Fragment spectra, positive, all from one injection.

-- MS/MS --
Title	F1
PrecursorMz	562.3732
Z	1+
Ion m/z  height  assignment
104.106  1000  C5H14NO+
132.101  330  C6H14NO2+
178.107  90  C7H16NO4+
562.371  840  C32H52NO7+ precursor
Tentatively LDGCC 22:6, CCC=CCC=CCC=CCC=CCC=CCC=CCCC(=O)OCC(O)COC(OCC[N+](C)(C)C)C(=O)[O-] or a related isomer (C32H51NO7, [M+H]+). RT 8.9 min.
Ranked candidates for C32H51NO7 [M+H]+: 66% LDGCC 22:6, CCC=CCC=CCC=CCC=CCC=CCC=CCCC(=O)OCC(O)COC(OCC[N+](C)(C)C)C(=O)[O-] | 3% CCC=CCC=CCC=CCC=CCC=CCC=CCCC(=O)OC(CO)COC(OCC[N+](C)(C)C)C(=O)[O-] (in silico) | 31% none of these

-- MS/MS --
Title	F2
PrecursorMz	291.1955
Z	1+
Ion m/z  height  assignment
249.184  1000  C16H25O2+ loss of C2H2O
250.188  126
291.195  646  C18H27O3+ precursor
Likely formula C18H26O3 ([M+H]+, ion C18H27O3+). RT 9.1 min.
Ranked candidates for C18H26O3 [M+H]+: 49% Octinoxate, CCCCC(CC)COC(=O)C=Cc1ccc(OC)cc1 | 6% COc1cc(C)c(OC(C)=O)c2c1C(C)CCC2C(C)C | 45% none of these

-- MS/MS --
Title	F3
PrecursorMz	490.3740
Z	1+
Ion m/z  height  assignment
104.106  519  C5H14NO+
105.110  34
132.101  151  C6H14NO2+
435.198  41
490.372  1000  C26H52NO7+ precursor
Likely LDGCC 16:0, CCCCCCCCCCCCCCCC(=O)OCC(O)COC(OCC[N+](C)(C)C)C(=O)[O-] or a close isomer (C26H51NO7, [M+H]+). RT 9.2 min.
Ranked candidates for C26H51NO7 [M+H]+: 83% LDGCC 16:0, CCCCCCCCCCCCCCCC(=O)OCC(O)COC(OCC[N+](C)(C)C)C(=O)[O-] | 17% none of these

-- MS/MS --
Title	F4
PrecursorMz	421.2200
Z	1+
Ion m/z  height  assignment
365.156  267  C17H26NaO7+ loss of C4H8
366.159  34
421.218  1000  C21H34NaO7+ precursor
Ion formula probably C21H34NaO7+. RT 8.8 min.

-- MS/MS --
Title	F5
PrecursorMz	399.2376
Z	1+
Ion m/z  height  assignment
115.039  114  C5H7O3+
189.075  760  C8H13O5+
209.116  306  C12H17O3+ loss of C9H18O4
237.111  1000  C13H17O4+ loss of C8H18O3
269.136  306  C14H21O5+ loss of C7H14O2
293.175  81
296.294  116
311.146  105
339.193  107
381.203  88
Likely formula C21H34O7 ([M+H]+, ion C21H35O7+). RT 9.1 min.

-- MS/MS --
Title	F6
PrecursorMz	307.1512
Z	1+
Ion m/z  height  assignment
165.054  29  C9H9O3+ loss of C6H15NaO2
179.070  40  C10H11O3+ loss of C5H13NaO2
180.077  88  C10H12O3+•
185.136  27
191.107  36  C12H15O2+ loss of C3H9NaO3
247.167  45
261.146  31
275.163  58
289.180  53
307.150  1000  C15H24NaO5+ precursor
Ion formula probably C15H24NaO5+. A better scan would help confirm this. RT 8.9 min.

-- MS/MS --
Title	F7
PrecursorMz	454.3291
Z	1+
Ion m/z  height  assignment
86.096  45  C5H12N+
104.106  1000  C5H14NO+
184.073  214  C5H15NO4P+
454.329  253  C22H49NO6P+ precursor
Likely the lipid LPC O-14:0 (C22H48NO6P, [M+H]+). RT 8.8 min.

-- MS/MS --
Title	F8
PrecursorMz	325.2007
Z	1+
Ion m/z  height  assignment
209.117  471  C12H17O3+ loss of C6H12O2
210.120  58
237.112  1000  C13H17O4+ loss of C5H12O
238.115  129
269.138  155  C14H21O5+ loss of C4H8
Likely formula C18H28O5 ([M+H]+, ion C18H29O5+). RT 9.1 min.

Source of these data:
Source given for the study: environmental samples
MS platform: LTQ Orbitrap Elite
Sample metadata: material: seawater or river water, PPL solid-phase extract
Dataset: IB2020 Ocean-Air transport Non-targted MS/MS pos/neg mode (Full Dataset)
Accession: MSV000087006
